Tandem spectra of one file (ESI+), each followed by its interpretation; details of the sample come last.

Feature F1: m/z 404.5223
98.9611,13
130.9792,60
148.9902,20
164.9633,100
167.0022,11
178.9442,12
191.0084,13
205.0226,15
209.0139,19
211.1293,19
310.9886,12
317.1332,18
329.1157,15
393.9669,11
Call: Reads as inorganic or metal-containing ion. A better scan would help confirm this. tR 212 s.

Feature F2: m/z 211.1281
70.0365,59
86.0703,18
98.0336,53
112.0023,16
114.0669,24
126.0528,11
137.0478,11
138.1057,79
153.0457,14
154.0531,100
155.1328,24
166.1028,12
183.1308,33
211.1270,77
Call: Unassigned. tR 221 s.

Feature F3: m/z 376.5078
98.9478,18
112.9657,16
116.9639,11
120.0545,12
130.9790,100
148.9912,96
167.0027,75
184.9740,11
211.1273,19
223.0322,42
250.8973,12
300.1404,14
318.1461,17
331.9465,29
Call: Reads as inorganic or metal-containing ion. A better scan would help confirm this. tR 225 s.

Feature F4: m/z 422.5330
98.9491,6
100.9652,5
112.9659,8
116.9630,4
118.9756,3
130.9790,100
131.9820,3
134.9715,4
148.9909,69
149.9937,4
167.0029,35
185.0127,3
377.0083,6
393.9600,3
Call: Reads as inorganic or metal-containing ion. tR 228 s.

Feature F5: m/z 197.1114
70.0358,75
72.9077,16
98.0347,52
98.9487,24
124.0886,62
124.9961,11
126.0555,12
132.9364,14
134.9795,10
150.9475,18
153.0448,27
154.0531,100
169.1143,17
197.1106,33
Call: Unassigned. tR 237 s.

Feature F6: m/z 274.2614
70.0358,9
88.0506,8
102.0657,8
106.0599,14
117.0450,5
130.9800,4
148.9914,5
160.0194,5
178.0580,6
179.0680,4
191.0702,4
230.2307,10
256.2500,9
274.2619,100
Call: Losses from the precursor: H2O to 256.2500. tR 256 s.

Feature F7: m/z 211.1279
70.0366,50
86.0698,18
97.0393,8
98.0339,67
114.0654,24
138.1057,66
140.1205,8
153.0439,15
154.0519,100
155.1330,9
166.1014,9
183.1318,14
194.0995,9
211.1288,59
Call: Losses from the precursor: CO to 183.1318. tR 263 s.

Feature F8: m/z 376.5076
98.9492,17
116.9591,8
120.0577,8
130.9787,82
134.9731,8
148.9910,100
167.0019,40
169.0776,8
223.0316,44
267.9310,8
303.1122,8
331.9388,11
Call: Reads as inorganic or metal-containing ion. A better scan would help confirm this. tR 264 s.

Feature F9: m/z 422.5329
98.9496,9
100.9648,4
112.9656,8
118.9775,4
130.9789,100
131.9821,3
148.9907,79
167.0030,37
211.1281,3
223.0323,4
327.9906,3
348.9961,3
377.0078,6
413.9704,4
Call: Reads as inorganic or metal-containing ion. tR 265 s.

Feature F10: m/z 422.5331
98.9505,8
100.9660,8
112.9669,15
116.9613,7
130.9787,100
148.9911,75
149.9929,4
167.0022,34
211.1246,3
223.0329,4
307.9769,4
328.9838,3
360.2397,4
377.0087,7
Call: Reads as inorganic or metal-containing ion. tR 302 s.

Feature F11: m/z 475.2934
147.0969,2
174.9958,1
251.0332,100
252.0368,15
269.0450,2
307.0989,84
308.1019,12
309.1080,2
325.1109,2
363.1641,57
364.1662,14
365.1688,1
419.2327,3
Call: Best ion formula, uncertain: C26H35N8O+. This ion alone may not settle the call. tR 341 s.

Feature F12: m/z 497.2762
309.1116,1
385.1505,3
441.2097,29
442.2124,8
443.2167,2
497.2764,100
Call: Best ion formula, uncertain: C26H34N8NaO+. A better scan would help confirm this. tR 341 s.

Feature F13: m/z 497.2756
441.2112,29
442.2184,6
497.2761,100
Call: Best ion formula, uncertain: C26H34N8NaO+. A better scan would help confirm this. tR 343 s.
Peaks:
  497.2761: C26H34N8NaO+ precursor
  441.2112: C22H26N8NaO+ (C4H8 lost)

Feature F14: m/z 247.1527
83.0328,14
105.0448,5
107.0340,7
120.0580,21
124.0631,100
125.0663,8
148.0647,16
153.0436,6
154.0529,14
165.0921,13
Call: No confident match or formula. tR 354 s.

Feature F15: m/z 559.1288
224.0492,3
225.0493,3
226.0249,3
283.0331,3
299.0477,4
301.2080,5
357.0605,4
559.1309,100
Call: Best ion formula, uncertain: C26H25ClN6NaO3S+. A better scan would help confirm this. tR 373 s.
Ranked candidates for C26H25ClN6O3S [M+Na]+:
  N#CCCN(C1CCCC1)S(=O)(=O)c1ccc(Nc2ncc3c(n2)-c2ccc(Cl)cc2NC(=O)C3)cc1, p=8%
  [C-]#[N+]CCN(C1CCCC1)S(=O)(=O)c1ccc(Nc2ncc3c(n2)-c2ccc(Cl)cc2NC(=O)C3)cc1, p=3%
  none of these, p=89%

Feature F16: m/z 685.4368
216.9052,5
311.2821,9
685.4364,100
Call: Composition C42H63NaO4P+; not identified further. This ion alone may not settle the call. tR 390 s.

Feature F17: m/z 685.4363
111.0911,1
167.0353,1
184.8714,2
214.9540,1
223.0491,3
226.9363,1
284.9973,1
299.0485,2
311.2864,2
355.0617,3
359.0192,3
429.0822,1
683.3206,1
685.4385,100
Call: Composition C42H63NaO4P+; not identified further. This ion alone may not settle the call. tR 416 s.

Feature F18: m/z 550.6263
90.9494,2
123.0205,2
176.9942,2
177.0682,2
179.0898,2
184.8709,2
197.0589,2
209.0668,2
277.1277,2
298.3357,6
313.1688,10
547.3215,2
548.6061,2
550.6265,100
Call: Reads as inorganic or metal-containing ion. A better scan would help confirm this. tR 444 s.

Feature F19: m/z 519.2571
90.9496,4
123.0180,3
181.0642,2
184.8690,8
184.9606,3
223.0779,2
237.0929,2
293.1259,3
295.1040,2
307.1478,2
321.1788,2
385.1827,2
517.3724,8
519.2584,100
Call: Best ion formula, uncertain: C27H34F3N4O3+. A better scan would help confirm this. tR 452 s.

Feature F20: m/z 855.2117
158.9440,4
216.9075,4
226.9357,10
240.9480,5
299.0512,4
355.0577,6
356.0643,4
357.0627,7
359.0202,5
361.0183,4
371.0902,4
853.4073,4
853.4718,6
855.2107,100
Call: Best ion formula, uncertain: C42H40NaO18+. A better scan would help confirm this. tR 459 s.

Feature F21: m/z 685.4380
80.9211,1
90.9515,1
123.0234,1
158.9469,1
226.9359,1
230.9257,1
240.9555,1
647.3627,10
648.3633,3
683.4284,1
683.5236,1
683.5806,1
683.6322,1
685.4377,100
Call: Best ion formula, uncertain: C42H63NaO4P+. This ion alone may not settle the call. tR 466 s.

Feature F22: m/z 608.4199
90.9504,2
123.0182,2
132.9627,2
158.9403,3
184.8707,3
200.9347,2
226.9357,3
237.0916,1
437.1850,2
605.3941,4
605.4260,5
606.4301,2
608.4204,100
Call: Best ion formula, uncertain: C31H64NO6P2+. A better scan would help confirm this. tR 476 s.

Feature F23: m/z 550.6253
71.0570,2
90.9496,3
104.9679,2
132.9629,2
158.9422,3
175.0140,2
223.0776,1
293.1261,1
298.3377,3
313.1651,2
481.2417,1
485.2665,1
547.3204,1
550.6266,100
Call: Reads as inorganic or metal-containing ion. A better scan would help confirm this. tR 478 s.

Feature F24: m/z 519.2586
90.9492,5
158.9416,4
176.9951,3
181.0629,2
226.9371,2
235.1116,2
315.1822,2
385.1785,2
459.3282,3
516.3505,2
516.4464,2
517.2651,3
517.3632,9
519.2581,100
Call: Best ion formula, uncertain: C27H34F3N4O3+. A better scan would help confirm this. tR 485 s.

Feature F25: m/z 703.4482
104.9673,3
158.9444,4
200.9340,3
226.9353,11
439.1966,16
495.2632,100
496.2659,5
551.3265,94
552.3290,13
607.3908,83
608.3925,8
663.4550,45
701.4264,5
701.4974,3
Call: Best ion formula, uncertain: C42H65NaO5P+. tR 510 s.
Peaks:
  663.4550: C42H64O4P+ (HNaO lost)
  551.3265: C32H49NaO4P+
  495.2632: C28H41NaO4P+
  158.9444: C2HNaO5P+

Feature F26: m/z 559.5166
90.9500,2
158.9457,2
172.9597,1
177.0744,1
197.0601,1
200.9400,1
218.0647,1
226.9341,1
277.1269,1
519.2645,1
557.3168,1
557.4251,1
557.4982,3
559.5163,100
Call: Reads as inorganic or metal-containing ion. A better scan would help confirm this. tR 514 s.

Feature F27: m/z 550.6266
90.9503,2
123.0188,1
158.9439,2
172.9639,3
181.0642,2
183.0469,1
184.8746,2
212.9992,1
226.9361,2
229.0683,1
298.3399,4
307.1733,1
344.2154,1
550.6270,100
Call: Reads as inorganic or metal-containing ion. A better scan would help confirm this. tR 516 s.

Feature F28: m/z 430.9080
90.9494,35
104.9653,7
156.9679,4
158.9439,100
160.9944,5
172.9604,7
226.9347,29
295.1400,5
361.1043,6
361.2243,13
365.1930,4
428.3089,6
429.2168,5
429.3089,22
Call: Reads as inorganic or metal-containing ion. tR 523 s.

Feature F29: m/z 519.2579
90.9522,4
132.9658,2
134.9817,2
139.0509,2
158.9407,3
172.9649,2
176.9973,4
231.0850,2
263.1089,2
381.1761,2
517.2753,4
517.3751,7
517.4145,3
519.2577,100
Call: Composition C27H34F3N4O3+; not identified further. A better scan would help confirm this. tR 527 s.

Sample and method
Organism listed for the study: Skin microbe isolates
Acquired on: impact HD
Study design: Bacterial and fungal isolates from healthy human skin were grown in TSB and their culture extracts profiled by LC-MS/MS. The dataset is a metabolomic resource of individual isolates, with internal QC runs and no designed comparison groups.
Extract: SPE HLB, 100% MeOH elution
Setting: human skin isolate
Medium: TSB
Material: culture extract of skin isolate
Dataset: Human Skin Microbiome Isolates
